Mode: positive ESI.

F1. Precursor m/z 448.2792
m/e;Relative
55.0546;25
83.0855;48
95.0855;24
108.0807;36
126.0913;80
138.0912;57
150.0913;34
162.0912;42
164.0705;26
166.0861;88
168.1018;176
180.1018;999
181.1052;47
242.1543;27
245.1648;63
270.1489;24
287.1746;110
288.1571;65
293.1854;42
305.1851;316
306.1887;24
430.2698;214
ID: Best ion formula, uncertain: C24H38N3O5+. Retention time: 2.9 min.
Fragment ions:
- 83.0855 C6H11+
- 126.0913 C7H12NO+
- 138.0912 C8H12NO+
- 162.0912 C10H12NO+
- 166.0861 C9H12NO2+
- 168.1018 C9H14NO2+
- 180.1018 C10H14NO2+
- 245.1648 C15H21N2O+
- 287.1746 C17H23N2O2+
- 293.1854 C16H25N2O3+
- 305.1851 C17H25N2O3+
- 430.2698 C24H36N3O4+ (loss of H2O)

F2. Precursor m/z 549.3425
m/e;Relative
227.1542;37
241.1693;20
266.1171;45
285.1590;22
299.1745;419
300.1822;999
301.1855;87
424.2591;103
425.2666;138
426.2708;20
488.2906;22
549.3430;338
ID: Best ion formula, uncertain: C32H45N4O4+. This ion alone may not settle the call. Retention time: 3.0 min.
Fragment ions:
- 266.1171 C17H16NO2+
- 299.1745 C18H23N2O2+
- 300.1822 C18H24N2O2+•
- 424.2591 C25H34N3O3+
- 549.3430 C32H45N4O4+ (precursor)

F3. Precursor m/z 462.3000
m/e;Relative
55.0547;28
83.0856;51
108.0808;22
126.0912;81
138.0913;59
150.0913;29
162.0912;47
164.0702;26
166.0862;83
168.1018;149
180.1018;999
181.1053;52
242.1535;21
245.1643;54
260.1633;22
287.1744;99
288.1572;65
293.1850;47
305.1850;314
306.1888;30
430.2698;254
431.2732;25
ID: Fragments with one fitting formula: 138.0913 C8H12NO+, 126.0912 C7H12NO+, 83.0856 C6H11+. Retention time: 3.0 min.

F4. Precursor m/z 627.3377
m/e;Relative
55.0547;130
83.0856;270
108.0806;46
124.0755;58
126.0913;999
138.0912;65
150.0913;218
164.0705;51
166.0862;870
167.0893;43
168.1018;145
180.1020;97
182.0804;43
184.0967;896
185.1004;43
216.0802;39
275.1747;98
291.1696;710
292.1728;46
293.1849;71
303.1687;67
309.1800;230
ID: Best ion formula, uncertain: C33H47N4O8+. Likely class: Tetrapyrroles and derivatives. Retention time: 2.9 min.
Fragment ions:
- 55.0547 C4H7+
- 83.0856 C6H11+
- 108.0806 C7H10N+
- 124.0755 C7H10NO+
- 126.0913 C7H12NO+
- 138.0912 C8H12NO+
- 150.0913 C9H12NO+
- 164.0705 C9H10NO2+
- 166.0862 C9H12NO2+
- 168.1018 C9H14NO2+
- 180.1020 C10H14NO2+
- 182.0804 C9H12NO3+
- 184.0967 C9H14NO3+
- 275.1747 C16H23N2O2+
- 291.1696 C16H23N2O3+
- 293.1849 C16H25N2O3+
- 309.1800 C16H25N2O4+

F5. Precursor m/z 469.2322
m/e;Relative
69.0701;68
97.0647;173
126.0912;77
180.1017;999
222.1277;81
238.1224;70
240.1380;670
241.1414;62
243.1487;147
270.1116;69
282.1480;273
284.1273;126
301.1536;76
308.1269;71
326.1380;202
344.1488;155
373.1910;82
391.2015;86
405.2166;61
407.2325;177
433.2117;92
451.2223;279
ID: Best ion formula, uncertain: C26H33N2O6+. Retention time: 2.9 min.
Fragment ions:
- 69.0701 C5H9+
- 97.0647 C6H9O+
- 126.0912 C7H12NO+
- 180.1017 C10H14NO2+
- 222.1277 C16H16N+
- 238.1224 C16H16NO+
- 240.1380 C16H18NO+
- 243.1487 C15H19N2O+
- 270.1116 C16H16NO3+
- 282.1480 C18H20NO2+
- 284.1273 C17H18NO3+
- 301.1536 C17H21N2O3+
- 308.1269 C19H18NO3+
- 326.1380 C19H20NO4+
- 344.1488 C19H22NO5+
- 373.1910 C24H25N2O2+ (loss of C2H8O4)
- 391.2015 C24H27N2O3+ (loss of C2H6O3)
- 405.2166 C25H29N2O3+ (loss of CH2O2 + H2O)
- 407.2325 C25H31N2O3+ (loss of CH2O3)
- 433.2117 C26H29N2O4+ (loss of 2 H2O)
- 451.2223 C26H31N2O5+ (loss of H2O)

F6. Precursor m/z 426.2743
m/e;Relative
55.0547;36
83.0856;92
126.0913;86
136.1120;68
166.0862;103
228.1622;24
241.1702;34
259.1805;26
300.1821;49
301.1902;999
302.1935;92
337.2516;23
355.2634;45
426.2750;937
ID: Best ion formula, uncertain: C25H36N3O3+. Retention time: 3.0 min.
Fragment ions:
- 83.0856 C6H11+
- 126.0913 C7H12NO+
- 136.1120 C9H14N+
- 166.0862 C9H12NO2+
- 301.1902 C18H25N2O2+
- 355.2634 C24H35O2+ (loss of CHN3O)
- 426.2750 C25H36N3O3+ (precursor)

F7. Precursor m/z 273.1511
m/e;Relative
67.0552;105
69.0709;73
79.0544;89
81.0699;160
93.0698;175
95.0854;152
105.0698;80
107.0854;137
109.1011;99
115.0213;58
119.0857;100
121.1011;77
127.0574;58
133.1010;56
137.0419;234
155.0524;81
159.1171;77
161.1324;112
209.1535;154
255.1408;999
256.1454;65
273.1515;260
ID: Best ion formula, uncertain: C14H25O3S+. Retention time: 3.0 min.
Fragment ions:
- 79.0544 C6H7+
- 81.0699 C6H9+
- 93.0698 C7H9+
- 95.0854 C7H11+
- 105.0698 C8H9+
- 107.0854 C8H11+
- 109.1011 C8H13+
- 115.0213 C5H7OS+
- 119.0857 C9H11+
- 121.1011 C9H13+
- 127.0574 C7H11S+
- 133.1010 C10H13+
- 137.0419 C8H9S+
- 155.0524 C8H11OS+
- 159.1171 C12H15+
- 161.1324 C12H17+
- 209.1535 C13H21O2+ (loss of CH4OS)
- 255.1408 C14H23O2S+ (loss of H2O)
- 273.1515 C14H25O3S+ (precursor)

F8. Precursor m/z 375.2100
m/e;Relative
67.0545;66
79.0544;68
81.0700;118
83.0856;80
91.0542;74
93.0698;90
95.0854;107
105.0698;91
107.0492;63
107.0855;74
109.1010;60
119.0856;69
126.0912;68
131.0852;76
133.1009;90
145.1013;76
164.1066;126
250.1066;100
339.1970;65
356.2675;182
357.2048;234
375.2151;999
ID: Fragments with one fitting formula: 145.1013 C11H13+, 133.1009 C10H13+, 131.0852 C10H11+, 126.0912 C7H12NO+, 119.0856 C9H11+, 109.1010 C8H13+, 107.0855 C8H11+, 107.0492 C7H7O+, 105.0698 C8H9+, 95.0854 C7H11+, 93.0698 C7H9+, 91.0542 C7H7+, 83.0856 C6H11+, 81.0700 C6H9+, 79.0544 C6H7+, 67.0545 C5H7+. Retention time: 3.0 min.

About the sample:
Source given for the study: environmental samples
Instrument: Q Exactive
Preparation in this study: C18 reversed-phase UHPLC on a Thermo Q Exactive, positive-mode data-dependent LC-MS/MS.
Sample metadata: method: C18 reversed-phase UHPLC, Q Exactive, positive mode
Study: EMP 500 Metabolomics
